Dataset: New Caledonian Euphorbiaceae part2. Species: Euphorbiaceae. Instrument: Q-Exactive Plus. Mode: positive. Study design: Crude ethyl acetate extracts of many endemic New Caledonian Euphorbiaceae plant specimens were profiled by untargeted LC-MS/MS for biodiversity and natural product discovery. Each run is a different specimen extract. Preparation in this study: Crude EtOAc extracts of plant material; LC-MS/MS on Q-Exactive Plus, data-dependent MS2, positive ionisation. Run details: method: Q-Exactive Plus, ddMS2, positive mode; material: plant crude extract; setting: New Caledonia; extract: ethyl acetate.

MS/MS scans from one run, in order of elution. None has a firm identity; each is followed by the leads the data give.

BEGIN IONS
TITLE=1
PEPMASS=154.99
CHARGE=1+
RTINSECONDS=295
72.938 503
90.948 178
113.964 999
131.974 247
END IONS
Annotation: Likely inorganic or metal-containing ion.

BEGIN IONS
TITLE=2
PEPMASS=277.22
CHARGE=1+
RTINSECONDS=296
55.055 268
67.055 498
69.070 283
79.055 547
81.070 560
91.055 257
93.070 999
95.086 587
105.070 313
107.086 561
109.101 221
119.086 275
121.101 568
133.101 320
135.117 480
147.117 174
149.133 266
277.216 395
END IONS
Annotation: Fragments with one fitting formula: 69.070 C5H9+, 67.055 C5H7+, 55.055 C4H7+.

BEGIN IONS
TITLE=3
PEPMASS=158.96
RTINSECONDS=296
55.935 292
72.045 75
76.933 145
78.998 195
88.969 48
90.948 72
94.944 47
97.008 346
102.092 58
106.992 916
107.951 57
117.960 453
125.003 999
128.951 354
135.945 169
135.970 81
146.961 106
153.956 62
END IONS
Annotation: Reads as calcium adduct ion (CaC4H2NO2Na+).

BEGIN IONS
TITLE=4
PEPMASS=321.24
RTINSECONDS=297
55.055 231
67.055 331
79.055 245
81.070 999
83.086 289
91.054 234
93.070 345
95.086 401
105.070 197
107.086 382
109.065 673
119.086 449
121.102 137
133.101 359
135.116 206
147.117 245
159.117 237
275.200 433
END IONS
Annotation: Fragments with one fitting formula: 119.086 C9H11+, 109.065 C7H9O+, 107.086 C8H11+, 105.070 C8H9+, 95.086 C7H11+, 93.070 C7H9+, 91.054 C7H7+, 83.086 C6H11+, 81.070 C6H9+, 79.055 C6H7+, 67.055 C5H7+, 55.055 C4H7+.

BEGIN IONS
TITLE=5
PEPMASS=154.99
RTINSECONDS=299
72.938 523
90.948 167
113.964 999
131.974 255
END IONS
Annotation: Likely inorganic or metal-containing ion.

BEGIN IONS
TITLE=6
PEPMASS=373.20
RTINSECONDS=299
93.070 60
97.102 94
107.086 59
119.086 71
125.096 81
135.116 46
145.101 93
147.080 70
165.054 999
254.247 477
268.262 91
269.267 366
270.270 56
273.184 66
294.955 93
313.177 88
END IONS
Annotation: Fragments with one fitting formula: 145.101 C11H13+, 125.096 C8H13O+, 119.086 C9H11+, 107.086 C8H11+, 97.102 C7H13+, 93.070 C7H9+.

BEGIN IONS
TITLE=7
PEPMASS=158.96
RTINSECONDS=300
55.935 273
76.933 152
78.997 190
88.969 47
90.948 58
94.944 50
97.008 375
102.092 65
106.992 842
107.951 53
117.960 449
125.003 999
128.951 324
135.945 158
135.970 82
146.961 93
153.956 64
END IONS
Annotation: Reads as calcium adduct ion (CaC4H2NO2Na+).

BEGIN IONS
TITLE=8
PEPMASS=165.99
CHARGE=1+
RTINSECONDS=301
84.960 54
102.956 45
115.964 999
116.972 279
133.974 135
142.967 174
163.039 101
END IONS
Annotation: Likely inorganic or metal-containing ion.

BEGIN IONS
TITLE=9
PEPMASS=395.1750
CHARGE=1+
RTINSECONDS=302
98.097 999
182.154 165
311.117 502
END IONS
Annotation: Fragments with one fitting formula: 98.097 C6H12N+.

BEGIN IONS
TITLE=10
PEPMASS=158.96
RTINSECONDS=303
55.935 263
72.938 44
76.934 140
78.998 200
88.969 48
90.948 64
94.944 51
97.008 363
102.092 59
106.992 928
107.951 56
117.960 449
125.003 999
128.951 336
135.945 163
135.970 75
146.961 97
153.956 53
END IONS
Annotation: Reads as calcium adduct ion (CaC4H2NO2Na+).

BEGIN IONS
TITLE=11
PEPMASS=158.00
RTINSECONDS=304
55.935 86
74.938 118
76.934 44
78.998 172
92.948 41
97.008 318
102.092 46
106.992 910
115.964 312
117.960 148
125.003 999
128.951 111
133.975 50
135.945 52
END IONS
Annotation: Likely inorganic or metal-containing ion. A better scan would help confirm this.

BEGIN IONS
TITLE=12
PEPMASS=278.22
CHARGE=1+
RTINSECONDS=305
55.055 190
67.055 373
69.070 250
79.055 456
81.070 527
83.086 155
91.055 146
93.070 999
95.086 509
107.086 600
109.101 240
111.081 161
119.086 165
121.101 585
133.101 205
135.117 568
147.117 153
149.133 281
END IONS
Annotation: Tentative composition C18H29O2+. The selected precursor is its M+1 isotope peak.

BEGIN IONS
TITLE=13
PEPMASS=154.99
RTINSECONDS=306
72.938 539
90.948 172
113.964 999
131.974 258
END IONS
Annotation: Likely inorganic or metal-containing ion.

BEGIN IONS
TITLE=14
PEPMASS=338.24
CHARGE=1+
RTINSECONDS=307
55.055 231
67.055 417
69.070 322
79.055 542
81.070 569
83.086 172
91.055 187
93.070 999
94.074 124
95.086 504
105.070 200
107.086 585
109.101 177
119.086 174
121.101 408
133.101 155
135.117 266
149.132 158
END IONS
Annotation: Tentative composition C20H33O4+. The selected precursor is its M+1 isotope peak.

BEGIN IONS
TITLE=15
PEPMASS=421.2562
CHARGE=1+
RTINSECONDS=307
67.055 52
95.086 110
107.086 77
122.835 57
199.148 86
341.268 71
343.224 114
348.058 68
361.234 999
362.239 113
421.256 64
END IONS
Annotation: Fragments with one fitting formula: 107.086 C8H11+, 95.086 C7H11+, 67.055 C5H7+.
